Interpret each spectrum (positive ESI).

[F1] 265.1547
58.065: 59 C3H8N+
60.044: 33
72.081: 22
74.060: 34
86.096: 999 C5H12N+ (C9H9NO3 lost)
88.076: 173 C4H10NO+ (C10H11NO2 lost)
107.073: 47
134.060: 26
135.068: 22
136.076: 49 C8H10NO+ (C6H11NO2 lost)
Call: C14H21N2O3+; most likely C14H20N2O3 as [M+H]+. No structure assigned. Confidence 0.72. CE 50.
Chance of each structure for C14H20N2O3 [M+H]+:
Propacetamol, CCN(CC)CC(=O)Oc1ccc(NC(C)=O)cc1 (0.12)
CC[N+]([O-])(CC)CC(=O)Nc1ccc(C(C)=O)cc1 (in silico) (0.08)
2-[[2-(diethylamino)acetyl]amino]-3-methylbenzoic acid, CCN(CC)CC(=O)Nc1c(C)cccc1C(=O)O (0.04)
not listed (0.76)

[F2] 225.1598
55.054: 93 C4H7+ (C8H14N2O2 lost)
57.070: 171 C4H9+ (C8H12N2O2 lost)
68.049: 231 C4H6N+ (C8H15NO2 lost)
69.070: 32
70.065: 39
72.081: 34
79.054: 48 C6H7+ (C6H14N2O2 lost)
81.070: 202 C6H9+ (C6H12N2O2 lost)
82.065: 27
83.086: 33
84.044: 39
93.070: 47 C7H9+ (C5H12N2O2 lost)
95.073: 28
96.044: 34
96.081: 143 C6H10N+ (C6H11NO2 lost)
98.096: 34
100.076: 131 C5H10NO+ (C7H11NO lost)
108.081: 23
109.065: 36
110.096: 268 C7H12N+ (C5H9NO2 lost)
126.091: 69 C7H12NO+ (C5H9NO lost)
138.091: 999 C8H12NO+ (C4H9NO lost)
152.143: 110 C10H18N+ (C2H3NO2 lost)
180.138: 25
Call: Tentative composition C12H21N2O2+. Confidence 0.83. CE 70.
Chance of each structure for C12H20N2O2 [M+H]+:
2-(morpholin-4-ylmethyl)-1-azabicyclo[2.2.2]octan-3-one, O=C1C2CCN(CC2)C1CN1CCOCC1 (0.15)
not listed (0.85)

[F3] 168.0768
53.002: 52 C3HO+ (C4H9N3O lost)
56.049: 50 C3H6N+ (C4H4N2O2 lost)
58.040: 230
59.024: 62
68.049: 23
69.034: 999 C4H5O+ (C3H5N3O lost)
100.050: 892 C3H6N3O+ (C4H4O lost)
126.066: 105 C5H8N3O+ (C2H2O lost)
Call: [M+H]+ of C7H9N3O2; best candidate, uncertain: N-(5-methyl-1,2,4-oxadiazol-3-yl)cyclopropanecarboxamide, Cc1nc(NC(=O)C2CC2)no1. Confidence 0.57. CE 90.
Chance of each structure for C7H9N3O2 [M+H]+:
N-(5-methyl-1,2,4-oxadiazol-3-yl)cyclopropanecarboxamide, Cc1nc(NC(=O)C2CC2)no1 (0.57)
not listed (0.43)

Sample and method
Mass spectrometer: Q Exactive Plus Orbitrap Thermo Scientific
